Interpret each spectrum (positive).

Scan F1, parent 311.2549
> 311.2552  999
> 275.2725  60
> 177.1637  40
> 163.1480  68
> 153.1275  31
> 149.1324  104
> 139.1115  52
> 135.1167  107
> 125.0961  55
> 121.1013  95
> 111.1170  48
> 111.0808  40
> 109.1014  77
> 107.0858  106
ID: Small ions: 111.1170 C8H15+, 111.0808 C7H11O+, 109.1014 C8H13+, 107.0858 C8H11+. tR 379 s.

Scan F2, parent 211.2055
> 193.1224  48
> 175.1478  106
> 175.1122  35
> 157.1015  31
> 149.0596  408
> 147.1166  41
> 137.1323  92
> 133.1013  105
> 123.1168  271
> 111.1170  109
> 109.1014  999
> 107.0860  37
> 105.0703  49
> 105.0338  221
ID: Small ions: 137.1323 C10H17+, 123.1168 C9H15+, 111.1170 C8H15+, 109.1014 C8H13+. tR 379 s.

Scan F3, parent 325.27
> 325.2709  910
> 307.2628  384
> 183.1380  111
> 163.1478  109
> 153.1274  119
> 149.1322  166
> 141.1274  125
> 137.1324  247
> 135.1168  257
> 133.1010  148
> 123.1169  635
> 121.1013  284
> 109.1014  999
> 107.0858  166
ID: Small ions: 123.1169 C9H15+, 109.1014 C8H13+, 107.0858 C8H11+. tR 377 s.

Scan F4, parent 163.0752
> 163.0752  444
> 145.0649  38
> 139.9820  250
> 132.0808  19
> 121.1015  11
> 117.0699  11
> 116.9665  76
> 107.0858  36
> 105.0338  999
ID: Unknown. tR 378 s.

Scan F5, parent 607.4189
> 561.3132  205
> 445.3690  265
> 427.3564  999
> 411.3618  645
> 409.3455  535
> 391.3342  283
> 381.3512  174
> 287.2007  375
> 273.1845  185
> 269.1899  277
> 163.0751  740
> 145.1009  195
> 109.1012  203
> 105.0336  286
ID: Small ions: 145.1009 C11H13+, 109.1012 C8H13+. tR 379 s.

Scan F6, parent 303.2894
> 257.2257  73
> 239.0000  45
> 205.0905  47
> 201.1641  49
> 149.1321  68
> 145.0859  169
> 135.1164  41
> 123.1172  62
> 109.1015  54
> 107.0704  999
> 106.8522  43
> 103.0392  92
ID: Small ions: 107.0704 C4H11O3+, 103.0392 C4H7O3+. tR 382 s.

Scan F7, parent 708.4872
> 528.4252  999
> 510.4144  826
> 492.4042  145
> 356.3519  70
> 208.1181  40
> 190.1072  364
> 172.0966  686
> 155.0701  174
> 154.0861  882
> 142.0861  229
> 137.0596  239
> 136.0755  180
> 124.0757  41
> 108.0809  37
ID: No annotation. tR 377 s.

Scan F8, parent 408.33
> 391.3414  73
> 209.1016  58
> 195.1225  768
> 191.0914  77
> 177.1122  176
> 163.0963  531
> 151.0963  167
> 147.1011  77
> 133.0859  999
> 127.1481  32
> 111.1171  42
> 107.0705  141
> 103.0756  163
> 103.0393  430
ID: Small ions: 133.0859 C6H13O3+, 107.0705 C4H11O3+, 103.0756 C5H11O2+, 103.0393 C4H7O3+. Commonly read as 133.0859 (polyethylene glycol unit), though other structures fit. tR 375 s.

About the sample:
Acquired on: qExactive
Run type: blank
Method: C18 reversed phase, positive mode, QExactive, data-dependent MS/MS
Dataset: Fermentation Festival Samples GNPS
